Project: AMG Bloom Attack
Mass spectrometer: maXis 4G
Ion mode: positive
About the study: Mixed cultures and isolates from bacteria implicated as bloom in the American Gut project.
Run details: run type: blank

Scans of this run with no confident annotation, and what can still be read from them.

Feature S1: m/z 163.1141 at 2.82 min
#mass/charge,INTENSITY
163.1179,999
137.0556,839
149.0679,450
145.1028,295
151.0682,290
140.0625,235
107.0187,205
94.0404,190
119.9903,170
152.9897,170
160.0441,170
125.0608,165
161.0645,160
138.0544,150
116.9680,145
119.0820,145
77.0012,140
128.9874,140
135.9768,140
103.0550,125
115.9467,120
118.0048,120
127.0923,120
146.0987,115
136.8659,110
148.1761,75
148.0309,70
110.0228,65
Mass differences fit H2O to 145.1028, 2 H2O to 127.0923. No formula scored well. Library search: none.

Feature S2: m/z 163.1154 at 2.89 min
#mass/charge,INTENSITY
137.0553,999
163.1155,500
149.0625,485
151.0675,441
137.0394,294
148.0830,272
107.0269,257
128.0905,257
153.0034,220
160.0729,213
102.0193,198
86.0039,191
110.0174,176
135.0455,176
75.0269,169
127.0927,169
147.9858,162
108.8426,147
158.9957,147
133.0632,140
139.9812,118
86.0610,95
Mass differences fit 2 H2O to 127.0927. No formula scored well. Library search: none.

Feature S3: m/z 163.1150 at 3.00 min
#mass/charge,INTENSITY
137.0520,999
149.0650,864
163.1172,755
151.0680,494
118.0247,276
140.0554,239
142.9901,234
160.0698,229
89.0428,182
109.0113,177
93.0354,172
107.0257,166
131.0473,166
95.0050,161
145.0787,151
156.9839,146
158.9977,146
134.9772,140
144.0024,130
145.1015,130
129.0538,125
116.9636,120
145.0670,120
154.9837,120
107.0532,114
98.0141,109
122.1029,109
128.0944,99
Mass differences fit C4H8 to 107.0532. No formula scored well. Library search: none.

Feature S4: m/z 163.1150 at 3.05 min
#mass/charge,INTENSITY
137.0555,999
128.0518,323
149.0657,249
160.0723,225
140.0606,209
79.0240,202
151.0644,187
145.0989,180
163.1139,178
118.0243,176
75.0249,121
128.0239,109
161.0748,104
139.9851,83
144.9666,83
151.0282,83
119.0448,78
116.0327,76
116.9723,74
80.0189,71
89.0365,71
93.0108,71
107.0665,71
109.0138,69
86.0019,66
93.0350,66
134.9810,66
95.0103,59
Best ion formula, uncertain: C8H19OS+. This spectrum alone may not be enough to confirm it. Much of the strong signal is not assigned to this ion.

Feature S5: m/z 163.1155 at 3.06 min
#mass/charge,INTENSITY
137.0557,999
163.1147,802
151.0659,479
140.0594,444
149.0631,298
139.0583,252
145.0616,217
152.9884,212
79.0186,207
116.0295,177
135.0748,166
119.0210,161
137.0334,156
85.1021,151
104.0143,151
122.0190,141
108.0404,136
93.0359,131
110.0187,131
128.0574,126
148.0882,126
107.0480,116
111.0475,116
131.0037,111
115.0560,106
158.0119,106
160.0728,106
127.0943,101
Best ion formula, uncertain: C8H19OS+. This spectrum alone may not be enough to confirm it. Much of the strong signal is not assigned to this ion.

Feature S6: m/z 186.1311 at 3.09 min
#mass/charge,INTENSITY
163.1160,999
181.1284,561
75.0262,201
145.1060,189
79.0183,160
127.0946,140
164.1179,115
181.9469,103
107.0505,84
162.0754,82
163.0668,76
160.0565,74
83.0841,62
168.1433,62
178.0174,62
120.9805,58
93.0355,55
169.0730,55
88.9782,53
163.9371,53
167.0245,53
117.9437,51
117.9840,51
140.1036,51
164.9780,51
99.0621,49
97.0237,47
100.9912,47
No formula scored well. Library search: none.

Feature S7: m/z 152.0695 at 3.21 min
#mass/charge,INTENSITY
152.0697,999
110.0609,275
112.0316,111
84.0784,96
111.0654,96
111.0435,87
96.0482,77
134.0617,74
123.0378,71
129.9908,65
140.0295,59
Best ion formula, uncertain: C8H10NO2+.

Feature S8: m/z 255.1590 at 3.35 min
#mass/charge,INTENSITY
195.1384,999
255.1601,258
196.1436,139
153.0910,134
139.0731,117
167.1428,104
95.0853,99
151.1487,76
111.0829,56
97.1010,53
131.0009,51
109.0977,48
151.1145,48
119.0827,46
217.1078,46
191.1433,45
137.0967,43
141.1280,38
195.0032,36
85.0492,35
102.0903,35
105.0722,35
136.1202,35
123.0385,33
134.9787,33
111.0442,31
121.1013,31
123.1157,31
Ion C14H23O4+, likely [M+H]+ of C14H22O4; structure open. (p = 0.84).
Assigned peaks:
  95.0853 C7H11+
  97.1010 C7H13+
  137.0967 C9H13O+
  151.1487 C11H19+
  153.0910 C9H13O2+
  167.1428 C11H19O+ (C3H4O3 lost)
  191.1433 C13H19O+ (CH2O2 + H2O lost)
  195.1384 C12H19O2+ (C2H4O2 lost)
  255.1601 C14H23O4+ precursor

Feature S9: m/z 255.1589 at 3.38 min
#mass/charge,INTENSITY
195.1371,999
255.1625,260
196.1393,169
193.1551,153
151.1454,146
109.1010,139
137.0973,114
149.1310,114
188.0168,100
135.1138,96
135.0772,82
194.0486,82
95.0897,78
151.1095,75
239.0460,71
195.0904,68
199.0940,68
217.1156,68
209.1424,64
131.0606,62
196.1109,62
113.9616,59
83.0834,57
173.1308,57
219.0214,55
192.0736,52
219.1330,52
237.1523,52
Ion C14H23O4+, likely [M+H]+ of C14H22O4; structure open. This scan alone may not settle the call. (p = 0.84).
Assigned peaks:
  109.1010 C8H13+
  137.0973 C9H13O+
  149.1310 C11H17+
  173.1308 C13H17+ (CH6O4 lost)
  195.1371 C12H19O2+ (C2H4O2 lost)
  199.0940 C10H15O4+ (C4H8 lost)

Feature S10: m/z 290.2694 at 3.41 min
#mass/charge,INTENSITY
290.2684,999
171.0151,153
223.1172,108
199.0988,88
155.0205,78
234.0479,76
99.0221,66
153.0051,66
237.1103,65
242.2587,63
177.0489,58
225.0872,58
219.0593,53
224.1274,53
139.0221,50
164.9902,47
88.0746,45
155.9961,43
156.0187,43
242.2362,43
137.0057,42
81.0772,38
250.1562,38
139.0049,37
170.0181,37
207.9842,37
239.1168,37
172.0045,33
Best ion formula, uncertain: C16H36NO3+. This scan alone may not settle the call.

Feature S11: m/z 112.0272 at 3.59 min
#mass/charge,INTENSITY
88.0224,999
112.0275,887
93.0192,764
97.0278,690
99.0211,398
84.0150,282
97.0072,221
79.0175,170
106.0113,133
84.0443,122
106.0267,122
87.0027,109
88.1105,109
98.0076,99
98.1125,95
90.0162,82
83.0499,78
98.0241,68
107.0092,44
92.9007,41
No formula scored well. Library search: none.

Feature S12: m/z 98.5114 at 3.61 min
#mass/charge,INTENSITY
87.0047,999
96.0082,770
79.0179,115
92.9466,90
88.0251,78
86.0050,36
No formula scored well. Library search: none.

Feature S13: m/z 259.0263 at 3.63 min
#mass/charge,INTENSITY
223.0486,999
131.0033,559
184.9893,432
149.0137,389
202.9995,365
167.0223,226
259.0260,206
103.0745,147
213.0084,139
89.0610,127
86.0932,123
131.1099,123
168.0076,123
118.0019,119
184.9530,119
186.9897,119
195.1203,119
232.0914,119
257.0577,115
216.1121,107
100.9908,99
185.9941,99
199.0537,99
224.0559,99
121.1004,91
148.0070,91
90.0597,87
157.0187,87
Mass differences fit HCl to 223.0486. No formula scored well. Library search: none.

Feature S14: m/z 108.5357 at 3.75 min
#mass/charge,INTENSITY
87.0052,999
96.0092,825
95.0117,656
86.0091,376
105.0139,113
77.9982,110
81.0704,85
No formula scored well. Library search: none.

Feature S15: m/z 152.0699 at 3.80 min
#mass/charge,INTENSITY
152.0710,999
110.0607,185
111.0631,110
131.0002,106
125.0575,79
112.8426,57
Ion C8H10NO2+, likely [M+H]+ of C8H9NO2; structure open.

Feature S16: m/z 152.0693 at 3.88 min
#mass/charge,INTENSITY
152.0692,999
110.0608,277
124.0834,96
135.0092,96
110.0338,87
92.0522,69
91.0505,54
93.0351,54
Ion C8H10NO2+, likely [M+H]+ of C8H9NO2; structure open.

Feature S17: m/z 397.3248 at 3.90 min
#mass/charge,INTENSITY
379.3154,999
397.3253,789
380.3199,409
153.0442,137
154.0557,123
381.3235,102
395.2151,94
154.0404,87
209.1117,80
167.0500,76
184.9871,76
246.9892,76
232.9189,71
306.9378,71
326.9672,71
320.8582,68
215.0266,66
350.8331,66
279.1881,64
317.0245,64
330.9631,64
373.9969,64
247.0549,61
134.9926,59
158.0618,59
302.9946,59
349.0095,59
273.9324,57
Mass differences fit H2O to 379.3154. Formula candidates: C23H45N2OS+ (score 0.18, explains 52%). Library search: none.

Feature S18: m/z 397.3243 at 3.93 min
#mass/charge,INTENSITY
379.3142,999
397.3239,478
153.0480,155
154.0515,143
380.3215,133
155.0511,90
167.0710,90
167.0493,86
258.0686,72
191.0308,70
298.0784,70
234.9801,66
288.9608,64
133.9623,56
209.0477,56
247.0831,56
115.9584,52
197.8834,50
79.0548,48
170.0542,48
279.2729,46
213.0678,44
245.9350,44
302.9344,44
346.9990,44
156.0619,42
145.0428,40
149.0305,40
Mass differences fit H2O to 379.3142. Formula candidates: C23H45N2OS+ (score 0.22, explains 53%). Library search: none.

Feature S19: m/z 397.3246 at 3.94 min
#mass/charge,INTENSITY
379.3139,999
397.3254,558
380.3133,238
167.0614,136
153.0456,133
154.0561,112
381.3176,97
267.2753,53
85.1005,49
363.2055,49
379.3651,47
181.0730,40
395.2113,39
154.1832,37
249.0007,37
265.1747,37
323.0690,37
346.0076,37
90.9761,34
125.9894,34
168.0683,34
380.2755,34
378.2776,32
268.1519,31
Mass differences fit H2O to 379.3139. Formula candidates: C23H45N2OS+ (score 0.16, explains 47%). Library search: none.
